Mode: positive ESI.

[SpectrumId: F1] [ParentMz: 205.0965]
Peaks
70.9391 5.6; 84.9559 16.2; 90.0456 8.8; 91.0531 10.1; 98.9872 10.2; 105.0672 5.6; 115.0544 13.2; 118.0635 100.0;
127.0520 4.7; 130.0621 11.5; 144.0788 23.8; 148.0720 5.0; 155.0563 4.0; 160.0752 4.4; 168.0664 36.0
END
Ion formula C11H13N2O2+; adduct and structure open. This scan alone may not settle the call. Some main peaks are unassigned, so the spectrum may be mixed. Retention 1.2 min.

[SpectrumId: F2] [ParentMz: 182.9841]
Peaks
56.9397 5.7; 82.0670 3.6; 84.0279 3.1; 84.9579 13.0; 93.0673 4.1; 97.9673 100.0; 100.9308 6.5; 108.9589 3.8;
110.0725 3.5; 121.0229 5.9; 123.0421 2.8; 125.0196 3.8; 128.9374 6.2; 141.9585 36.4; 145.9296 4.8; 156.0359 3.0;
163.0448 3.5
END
Likely inorganic or metal-containing ion. Estimated probability 0.80. Retention 1.8 min.

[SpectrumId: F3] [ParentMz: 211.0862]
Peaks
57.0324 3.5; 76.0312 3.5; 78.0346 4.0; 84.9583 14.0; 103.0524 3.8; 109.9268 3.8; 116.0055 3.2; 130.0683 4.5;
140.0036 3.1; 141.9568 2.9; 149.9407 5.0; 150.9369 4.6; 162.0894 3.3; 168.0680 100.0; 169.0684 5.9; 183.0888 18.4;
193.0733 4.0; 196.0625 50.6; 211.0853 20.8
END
Likely formula C13H10N2O ([M+H]+, ion C13H11N2O+). This scan alone may not settle the call. Estimated probability 0.91. Retention 2.0 min.
Structure candidates for C13H10N2O [M+H]+, most likely first: 2-Methoxyphenazine, COc1ccc2nc3ccccc3nc2c1: 0.10 | other: 0.90
Peak formulas, by exact mass: 168.0680: C11H8N2+• | 196.0625: C12H8N2O+• | 211.0853: C13H11N2O+ precursor

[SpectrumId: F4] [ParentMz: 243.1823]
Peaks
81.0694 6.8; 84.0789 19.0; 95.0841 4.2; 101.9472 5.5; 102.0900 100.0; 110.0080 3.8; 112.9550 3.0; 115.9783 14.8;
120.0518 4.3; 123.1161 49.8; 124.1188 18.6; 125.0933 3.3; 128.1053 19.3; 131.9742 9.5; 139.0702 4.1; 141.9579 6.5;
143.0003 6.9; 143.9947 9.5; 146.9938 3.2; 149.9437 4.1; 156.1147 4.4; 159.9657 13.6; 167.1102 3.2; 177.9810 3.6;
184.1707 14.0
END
Small ions: 123.1161 C9H15+, 81.0694 C6H9+. Retention 2.0 min.

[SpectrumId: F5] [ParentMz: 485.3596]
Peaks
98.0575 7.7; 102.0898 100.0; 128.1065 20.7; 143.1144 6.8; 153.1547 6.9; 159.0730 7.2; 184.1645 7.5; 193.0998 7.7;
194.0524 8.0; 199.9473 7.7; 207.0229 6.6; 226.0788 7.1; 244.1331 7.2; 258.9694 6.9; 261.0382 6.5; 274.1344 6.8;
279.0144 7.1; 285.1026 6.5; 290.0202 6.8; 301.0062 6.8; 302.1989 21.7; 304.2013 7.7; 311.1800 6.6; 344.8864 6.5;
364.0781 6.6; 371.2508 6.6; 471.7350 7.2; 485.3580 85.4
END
Ion formula probably C26H49N2O6+. This scan alone may not settle the call. Retention 2.0 min.

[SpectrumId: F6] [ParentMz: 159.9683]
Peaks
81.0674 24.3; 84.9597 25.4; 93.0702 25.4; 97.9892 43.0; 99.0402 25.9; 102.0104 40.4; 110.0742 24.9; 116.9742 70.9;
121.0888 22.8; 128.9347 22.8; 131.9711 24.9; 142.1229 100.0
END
Unknown. Retention 2.1 min.

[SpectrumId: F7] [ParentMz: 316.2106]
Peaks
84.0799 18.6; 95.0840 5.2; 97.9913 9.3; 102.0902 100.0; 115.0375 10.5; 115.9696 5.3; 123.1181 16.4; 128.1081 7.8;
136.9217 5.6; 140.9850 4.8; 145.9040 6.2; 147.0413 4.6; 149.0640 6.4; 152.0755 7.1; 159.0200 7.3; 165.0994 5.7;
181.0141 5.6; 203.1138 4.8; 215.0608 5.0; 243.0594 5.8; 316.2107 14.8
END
Ion formula probably C16H30NO5+. This scan alone may not settle the call. Estimated probability 0.86. Retention 2.1 min.
Peak formulas, by exact mass: 84.0799: C5H10N+ | 102.0902: C5H12NO+ | 115.0375: C5H7O3+ | 316.2107: C16H30NO5+ precursor

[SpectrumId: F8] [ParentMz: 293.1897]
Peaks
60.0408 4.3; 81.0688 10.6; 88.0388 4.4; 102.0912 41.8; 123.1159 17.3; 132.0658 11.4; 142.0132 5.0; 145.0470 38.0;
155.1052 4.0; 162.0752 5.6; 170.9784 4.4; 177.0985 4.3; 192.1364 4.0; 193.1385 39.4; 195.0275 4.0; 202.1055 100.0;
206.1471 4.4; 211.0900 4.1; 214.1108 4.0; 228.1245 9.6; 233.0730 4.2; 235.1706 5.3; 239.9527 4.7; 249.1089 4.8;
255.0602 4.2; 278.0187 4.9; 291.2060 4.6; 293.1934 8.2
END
Small ions: 132.0658 C5H10NO3+, 123.1159 C9H15+, 102.0912 C5H12NO+, 81.0688 C6H9+. Retention 2.3 min.

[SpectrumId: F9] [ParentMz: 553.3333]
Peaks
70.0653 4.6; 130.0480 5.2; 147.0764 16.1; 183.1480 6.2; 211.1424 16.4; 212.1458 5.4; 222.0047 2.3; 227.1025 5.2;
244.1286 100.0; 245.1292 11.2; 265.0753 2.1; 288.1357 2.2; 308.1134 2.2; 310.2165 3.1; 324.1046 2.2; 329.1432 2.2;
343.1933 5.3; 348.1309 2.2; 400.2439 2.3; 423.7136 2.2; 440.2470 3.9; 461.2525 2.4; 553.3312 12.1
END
Tentatively CC(C)CC(N)C(=O)N1CCCC1C(=O)NC(C(=O)N1CCCC1C(=O)NC(CCC(N)=O)C(=O)O)C(C)C or a related isomer (C26H44N6O7, [M+H]+). Estimated probability 0.52. Retention 2.4 min.
Structure candidates for C26H44N6O7 [M+H]+, most likely first: CC(C)CC(N)C(=O)N1CCCC1C(=O)NC(C(=O)N1CCCC1C(=O)NC(CCC(N)=O)C(=O)O)C(C)C: 0.52 | CCC(C)C(N)C(=O)N1CCCC1C(=O)NC(C(=O)N1CCCC1C(=O)NC(CCC(N)=O)C(=O)O)C(C)C (in silico): 0.07 | other: 0.41
Peak formulas, by exact mass: 70.0653: C4H8N+ | 147.0764: C5H11N2O3+ | 183.1480: C10H19N2O+ | 211.1424: C11H19N2O2+ | 244.1286: C10H18N3O4+ | 343.1933: C10H27N6O7+ | 553.3312: C26H45N6O7+ precursor

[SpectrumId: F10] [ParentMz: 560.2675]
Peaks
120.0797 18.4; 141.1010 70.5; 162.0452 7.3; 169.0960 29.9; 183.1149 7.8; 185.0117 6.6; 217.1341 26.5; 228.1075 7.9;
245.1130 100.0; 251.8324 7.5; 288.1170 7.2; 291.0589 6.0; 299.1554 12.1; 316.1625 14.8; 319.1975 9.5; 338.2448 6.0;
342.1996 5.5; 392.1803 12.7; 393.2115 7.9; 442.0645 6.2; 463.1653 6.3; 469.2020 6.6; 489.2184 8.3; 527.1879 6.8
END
Likely CC(N)C(=O)N1CCCC1C(=O)NC(Cc1ccccc1)C(=O)N1CCCC1C(=O)NC(CCC(=O)O)C(=O)O or a close isomer (C27H37N5O8, [M+H]+). Estimated probability 0.72. Retention 2.6 min.
Structure candidates for C27H37N5O8 [M+H]+, most likely first: CC(N)C(=O)N1CCCC1C(=O)NC(Cc1ccccc1)C(=O)N1CCCC1C(=O)NC(CCC(=O)O)C(=O)O: 0.72 | other: 0.28
Peak formulas, by exact mass: 120.0797: C8H10N+ | 141.1010: C7H13N2O+ | 169.0960: C8H13N2O2+ | 183.1149: C14H15+ | 245.1130: C10H17N2O5+ | 288.1170: C11H18N3O6+ | 291.0589: C13H11N2O6+ | 299.1554: C9H23N4O7+ | 316.1625: C17H22N3O3+ | 342.1996: C16H28N3O5+ | 392.1803: C19H26N3O6+ | 393.2115: C19H29N4O5+ | 489.2184: C25H33N2O8+

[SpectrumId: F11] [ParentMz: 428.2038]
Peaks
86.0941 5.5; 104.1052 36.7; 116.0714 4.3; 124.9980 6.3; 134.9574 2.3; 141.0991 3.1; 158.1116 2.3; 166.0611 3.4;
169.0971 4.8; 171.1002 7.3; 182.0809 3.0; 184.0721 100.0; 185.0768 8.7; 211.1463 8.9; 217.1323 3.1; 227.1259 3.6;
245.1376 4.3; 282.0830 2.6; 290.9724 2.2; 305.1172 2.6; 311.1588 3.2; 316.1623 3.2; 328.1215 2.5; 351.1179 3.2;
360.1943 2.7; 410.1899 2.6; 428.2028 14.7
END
Probably LPC 9:1;O2, C17H34NO9P, as [M+H]+. Estimated probability 0.74. Retention 2.7 min.
Peak formulas, by exact mass: 169.0971: C6H18O3P+ | 171.1002: C9H15O3+ | 184.0721: C5H15NO4P+ | 211.1463: C16H19+ | 245.1376: C12H21O5+ | 428.2028: C17H35NO9P+ precursor

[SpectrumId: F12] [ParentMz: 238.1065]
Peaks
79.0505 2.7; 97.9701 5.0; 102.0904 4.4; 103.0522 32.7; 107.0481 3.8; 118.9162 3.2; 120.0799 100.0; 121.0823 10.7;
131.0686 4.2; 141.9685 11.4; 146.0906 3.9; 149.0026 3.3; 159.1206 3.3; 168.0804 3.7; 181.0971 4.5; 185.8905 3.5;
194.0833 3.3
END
Likely formula C12H15NO4 ([M+H]+, ion C12H16NO4+). This scan alone may not settle the call. Estimated probability 0.92. Retention 3.0 min.
Structure candidates for C12H15NO4 [M+H]+, most likely first: N-lactoyl-phenylalanine, CC(O)C(=O)NC(Cc1ccccc1)C(=O)O: 0.06 | 2-[(2S)-2-amino-3-phenylpropanoyl]oxypropanoic acid, CC(OC(=O)C(N)Cc1ccccc1)C(=O)O: 0.04 | other: 0.90
Peak formulas, by exact mass: 102.0904: C5H12NO+ | 120.0799: C8H10N+

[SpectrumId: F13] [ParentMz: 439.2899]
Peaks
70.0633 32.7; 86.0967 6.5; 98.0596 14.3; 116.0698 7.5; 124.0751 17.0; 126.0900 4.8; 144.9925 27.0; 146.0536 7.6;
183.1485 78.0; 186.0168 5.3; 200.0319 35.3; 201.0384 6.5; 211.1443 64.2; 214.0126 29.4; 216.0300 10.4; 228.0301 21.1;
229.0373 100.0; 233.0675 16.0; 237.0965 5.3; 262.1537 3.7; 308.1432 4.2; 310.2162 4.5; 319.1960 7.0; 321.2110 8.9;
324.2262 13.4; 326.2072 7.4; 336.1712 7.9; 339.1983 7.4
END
Likely formula C22H38N4O5 ([M+H]+, ion C22H39N4O5+). Estimated probability 0.73. Retention 3.0 min.
Peak formulas, by exact mass: 86.0967: C5H12N+ | 98.0596: C5H8NO+ | 116.0698: C5H10NO2+ | 124.0751: C7H10NO+ | 126.0900: C7H12NO+ | 183.1485: C10H19N2O+ | 211.1443: C11H19N2O2+ | 233.0675: C12H11NO4+• | 237.0965: C10H13N4O3+ | 310.2162: C21H28NO+ | 319.1960: C13H27N4O5+ | 321.2110: C13H29N4O5+ | 324.2262: C17H30N3O3+

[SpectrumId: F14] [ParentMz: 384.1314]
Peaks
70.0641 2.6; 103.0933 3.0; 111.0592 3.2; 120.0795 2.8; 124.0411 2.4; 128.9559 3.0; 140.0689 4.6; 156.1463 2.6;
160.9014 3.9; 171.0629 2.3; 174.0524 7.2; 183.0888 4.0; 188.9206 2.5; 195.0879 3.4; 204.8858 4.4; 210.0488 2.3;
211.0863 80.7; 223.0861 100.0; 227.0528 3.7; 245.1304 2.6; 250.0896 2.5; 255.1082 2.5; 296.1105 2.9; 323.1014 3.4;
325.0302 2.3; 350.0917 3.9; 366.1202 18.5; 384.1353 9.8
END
Mass differences fit H2O to 366.1202. Retention 3.4 min.

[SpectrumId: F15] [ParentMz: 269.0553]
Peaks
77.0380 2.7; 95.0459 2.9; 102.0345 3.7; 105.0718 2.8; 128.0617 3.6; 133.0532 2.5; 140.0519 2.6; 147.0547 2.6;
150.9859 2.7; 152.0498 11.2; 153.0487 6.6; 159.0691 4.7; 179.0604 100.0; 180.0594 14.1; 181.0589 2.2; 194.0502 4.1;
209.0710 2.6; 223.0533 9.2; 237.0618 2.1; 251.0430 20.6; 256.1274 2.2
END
Likely Phenazine-1,6-dicarboxylic acid, O=C(O)c1cccc2nc3c(C(=O)O)cccc3nc12 or a close isomer (C14H8N2O4, [M+H]+). Estimated probability 0.76. Retention 3.7 min.
Structure candidates for C14H8N2O4 [M+H]+, most likely first: Phenazine-1,6-dicarboxylic acid, O=C(O)c1cccc2nc3c(C(=O)O)cccc3nc12: 0.50 | phenazine-1,9-dicarboxylic acid, O=C(O)c1cccc2nc3cccc(C(=O)O)c3nc12: 0.04 | other: 0.46
Peak formulas, by exact mass: 152.0498: C11H6N+ | 179.0604: C12H7N2+

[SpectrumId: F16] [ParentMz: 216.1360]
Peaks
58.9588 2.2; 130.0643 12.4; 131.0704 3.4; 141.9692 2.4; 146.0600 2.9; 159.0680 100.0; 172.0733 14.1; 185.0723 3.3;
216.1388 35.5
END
[M+H]+ of C14H17NO; best candidate, uncertain: Pseudane V, CCCCCc1cc(=O)c2ccccc2[nH]1. Estimated probability 0.53. Retention 4.0 min.
Structure candidates for C14H17NO [M+H]+, most likely first: Pseudane V, CCCCCc1cc(=O)c2ccccc2[nH]1: 0.53 | 2-isopentylquinoline-4-one, CC(C)CCc1cc(=O)c2ccccc2[nH]1: 0.10 | other: 0.37
Peak formulas, by exact mass: 130.0643: C9H8N+ | 159.0680: C10H9NO+• | 216.1388: C14H18NO+ precursor

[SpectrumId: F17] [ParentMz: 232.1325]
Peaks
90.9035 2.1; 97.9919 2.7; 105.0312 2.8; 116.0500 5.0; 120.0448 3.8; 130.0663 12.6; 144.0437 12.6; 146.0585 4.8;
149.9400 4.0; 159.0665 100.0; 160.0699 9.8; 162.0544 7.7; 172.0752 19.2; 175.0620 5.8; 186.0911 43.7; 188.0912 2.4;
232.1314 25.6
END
[M+H]+ of C14H17NO2; best candidate, uncertain: 1-hydroxy-2-pentylquinolin-4-one, CCCCCc1cc(=O)c2ccccc2n1O. Likely class: Quinolines and derivatives. Estimated probability 0.57. Retention 4.2 min.
Structure candidates for C14H17NO2 [M+H]+, most likely first: 1-hydroxy-2-pentylquinolin-4-one, CCCCCc1cc(=O)c2ccccc2n1O: 0.57 | other: 0.43
Peak formulas, by exact mass: 116.0500: C8H6N+ | 144.0437: C9H6NO+ | 146.0585: C9H8NO+ | 159.0665: C10H9NO+• | 162.0544: C9H8NO2+ | 172.0752: C11H10NO+ | 186.0911: C12H12NO+ | 232.1314: C14H18NO2+ precursor

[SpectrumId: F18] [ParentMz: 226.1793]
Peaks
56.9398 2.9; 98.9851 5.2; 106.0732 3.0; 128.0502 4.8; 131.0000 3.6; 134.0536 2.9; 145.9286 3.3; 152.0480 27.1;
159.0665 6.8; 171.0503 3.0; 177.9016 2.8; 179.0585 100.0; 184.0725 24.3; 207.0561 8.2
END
Ion formula probably C13H24NO2+. This ion alone may not settle the call. Some main peaks are unassigned, so the spectrum may be mixed. Retention 4.5 min.

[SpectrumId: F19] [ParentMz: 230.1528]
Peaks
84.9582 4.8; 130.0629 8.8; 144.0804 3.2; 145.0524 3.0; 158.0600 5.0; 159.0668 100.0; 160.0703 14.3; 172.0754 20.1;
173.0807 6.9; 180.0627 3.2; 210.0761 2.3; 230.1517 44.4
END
Ion formula probably C15H20NO+. This spectrum alone may not be enough to confirm it. Estimated probability 0.66. Retention 4.6 min.
Structure candidates for C15H19NO [M+H]+, most likely first: 2-hexyl-1H-quinolin-4-one, CCCCCCc1cc(=O)c2ccccc2[nH]1 (in silico): 0.12 | 2-(2,3-dimethylbutyl)quinoline-4-one, CC(C)C(C)Cc1cc(=O)c2ccccc2[nH]1: 0.04 | other: 0.84
Peak formulas, by exact mass: 158.0600: C10H8NO+ | 159.0668: C10H9NO+• | 172.0754: C11H10NO+ | 230.1517: C15H20NO+ precursor

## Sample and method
Species: Pseudomonas aeruginosa
Acquired on: impact
Preparation in this study: Cultures extracted with 1:1 ethyl acetate/methanol, dried, resuspended in methanol with glycocholic acid, diluted 10-fold. Bruker Maxis II qTOF, Agilent UPLC, Kinetex C18, 9 min water-acetonitrile gradient with 0.1% formic acid, positive mode data-dependent MS/MS.
Strain: PAO1
Medium: SCFM1 with 0.5% porcine gastric mucin
Time: 72 h
Title: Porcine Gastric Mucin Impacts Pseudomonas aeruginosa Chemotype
